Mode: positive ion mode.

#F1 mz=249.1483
peaks = {249.148: (25, "precursor"), 231.138: (74, "C15H19O2+ loss of H2O"), 207.099: 70, 203.143: (45, "C14H19O+ loss of CH2O2"), 185.132: (29, "C14H17+ loss of CH2O2 + H2O"), 167.070: (50, "C9H11O3+ loss of C6H10"), 121.065: (33, "C8H9O+"), 119.085: (66, "C9H11+"), 93.070: (100, "C7H9+"), 81.070: (30, "C6H9+")}
ID: Likely formula C15H20O3 ([M+H]+, ion C15H21O3+). Class: Prenol lipids. tR 226 s.

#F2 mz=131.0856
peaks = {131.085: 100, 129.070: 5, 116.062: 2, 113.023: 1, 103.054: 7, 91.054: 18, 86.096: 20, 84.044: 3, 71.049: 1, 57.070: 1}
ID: Mass differences fit C2H4 to 103.054. Small ions: 129.070 C10H9+, 103.054 C8H7+, 91.054 C7H7+. Commonly read as 91.054 (benzyl or tropylium), though other structures fit. tR 245 s.

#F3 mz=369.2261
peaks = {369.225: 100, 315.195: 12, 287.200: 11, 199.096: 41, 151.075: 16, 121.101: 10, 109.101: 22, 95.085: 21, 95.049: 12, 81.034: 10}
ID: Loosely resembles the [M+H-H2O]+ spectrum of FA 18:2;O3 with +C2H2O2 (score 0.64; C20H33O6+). Tentative formulas, best first: C20H33O6+ 0.90. Under C20H33O6+: peaks explained: 315.195 C20H27O3+, 287.200 C19H27O2+, 199.096 C10H15O4+, 151.075 C9H11O2+, 109.101 C8H13+, 95.085 C7H11+, 95.049 C6H7O+, 81.034 C5H5O+. Mass differences fit 3 H2O to 315.195. tR 232 s.

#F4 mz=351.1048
peaks = {351.105: (100, "precursor"), 281.063: (44, "C11H14NaO7+ loss of C4H6O"), 263.052: (63, "C11H12NaO6+ loss of C4H8O2"), 241.070: (7, "C11H13O6+"), 237.073: (21, "C10H14NaO5+"), 223.060: (53, "C11H11O5+"), 219.063: (41, "C10H12NaO4+"), 207.063: (10, "C9H12NaO4+"), 181.049: (97, "C9H9O4+"), 153.054: (40, "C8H9O3+")}
ID: Best ion formula, uncertain: C15H20NaO8+. tR 241 s.

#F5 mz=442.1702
peaks = {424.160: (35, "C20H26NO9+ loss of H2O"), 410.144: (23, "C19H24NO9+ loss of CH4O"), 392.134: (14, "C19H22NO8+ loss of CH6O2"), 239.110: 8, 238.107: (100, "C12H16NO4+"), 181.050: (6, "C9H9O4+"), 163.073: 9, 153.055: (12, "C8H9O3+"), 142.050: (38, "C6H8NO3+"), 81.034: (11, "C5H5O+")}
ID: Likely formula C20H27NO10 ([M+H]+, ion C20H28NO10+). tR 231 s.

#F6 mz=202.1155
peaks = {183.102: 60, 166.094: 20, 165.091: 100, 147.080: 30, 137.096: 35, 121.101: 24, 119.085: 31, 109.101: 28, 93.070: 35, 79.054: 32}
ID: Likely formula C10H16O4 ([M+H]+, ion C10H17O4+). What was isolated is the M+1 isotope of that ion. tR 227 s.

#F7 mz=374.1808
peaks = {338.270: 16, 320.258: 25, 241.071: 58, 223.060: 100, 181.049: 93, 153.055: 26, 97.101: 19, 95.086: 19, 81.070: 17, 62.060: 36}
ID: Tentative formulas, best first: C17H28NO8+ 0.25. Small ions: 153.055 C8H9O3+, 97.101 C7H13+, 95.086 C7H11+, 81.070 C6H9+, 62.060 C2H8NO+. tR 242 s.

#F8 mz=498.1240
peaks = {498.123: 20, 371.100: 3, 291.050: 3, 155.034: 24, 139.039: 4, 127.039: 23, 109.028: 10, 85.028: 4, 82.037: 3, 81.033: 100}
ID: Small ions: 155.034 C7H7O4+, 127.039 C6H7O3+, 109.028 C6H5O2+, 81.033 C5H5O+. tR 241 s.

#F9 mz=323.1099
peaks = {323.110: (100, "precursor"), 249.039: 6, 239.052: (17, "C9H12NaO6+ loss of C5H8O"), 221.042: (20, "C9H10NaO5+"), 217.086: (7, "C13H13O3+"), 199.060: (14, "C9H11O5+"), 181.049: (56, "C9H9O4+"), 177.052: (33, "C8H10NaO3+"), 153.055: (24, "C8H9O3+"), 123.044: (6, "C7H7O2+")}
ID: Likely formula C14H20O7 ([M+Na]+, ion C14H20NaO7+). tR 230 s.

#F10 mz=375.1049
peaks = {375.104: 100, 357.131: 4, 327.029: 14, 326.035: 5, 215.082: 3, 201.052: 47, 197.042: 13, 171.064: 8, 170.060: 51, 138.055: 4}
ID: Likely formula C17H20O8 ([M+Na]+, ion C17H20NaO8+). tR 234 s.

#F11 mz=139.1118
peaks = {139.112: (96, "precursor"), 121.101: 39, 121.028: 100, 111.044: 38, 97.065: (39, "C6H9O+ loss of C3H6"), 95.085: (28, "C7H11+ loss of C2H4O"), 93.070: (45, "C7H9+ loss of C2H6O"), 83.049: (45, "C5H7O+ loss of C4H8"), 81.070: (31, "C6H9+ loss of C3H6O"), 79.054: (18, "C6H7+ loss of C3H8O")}
ID: Likely formula C9H14O ([M+H]+, ion C9H15O+). tR 241 s.

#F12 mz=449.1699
peaks = {449.169: (100, "precursor"), 432.163: 8, 431.160: (45, "C25H23N2O5+ loss of H2O"), 403.165: (25, "C24H23N2O4+ loss of CH2O2"), 146.060: (35, "C9H8NO+"), 136.039: (15, "C7H6NO2+"), 131.049: (9, "C9H7O+"), 120.081: (15, "C8H10N+"), 105.070: (14, "C8H9+"), 103.054: (7, "C8H7+")}
ID: Best ion formula, uncertain: C25H25N2O6+. tR 229 s.

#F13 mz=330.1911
peaks = {184.068: 5, 183.065: (100, "C9H11O4+"), 165.055: (31, "C9H9O3+"), 123.044: (12, "C7H7O2+"), 121.101: 4, 109.101: (6, "C8H13+"), 107.085: (4, "C8H11+"), 95.086: (9, "C7H11+"), 81.070: (6, "C6H9+"), 67.054: 4}
ID: Best ion formula, uncertain: C16H28NO6+. tR 248 s.

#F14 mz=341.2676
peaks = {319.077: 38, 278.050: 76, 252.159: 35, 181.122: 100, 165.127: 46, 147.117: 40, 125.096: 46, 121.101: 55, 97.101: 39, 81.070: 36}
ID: Small ions: 165.127 C11H17O+, 125.096 C8H13O+, 97.101 C7H13+, 81.070 C6H9+. tR 245 s.

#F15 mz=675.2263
peaks = {375.104: (10, "C17H20NaO8+"), 324.113: 8, 323.110: 100, 239.052: 9, 221.042: 11, 199.060: 6, 189.016: 3, 181.049: (19, "C9H9O4+"), 177.052: (16, "C8H10NaO3+"), 153.054: (4, "C8H9O3+")}
ID: Best ion formula, uncertain: C32H44NaO10S2+. Another ion of the same compound would help confirm this. tR 225 s.

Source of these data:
Species: Alternaria
Instrument: Q Exactive
Method: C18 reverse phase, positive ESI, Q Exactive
Extract: ethyl acetate
Time: 3 weeks
Material: fungal culture extract
Project: Chemical and Genetic Fungal Diversity
Keywords: LCMS, ALTERNARIA
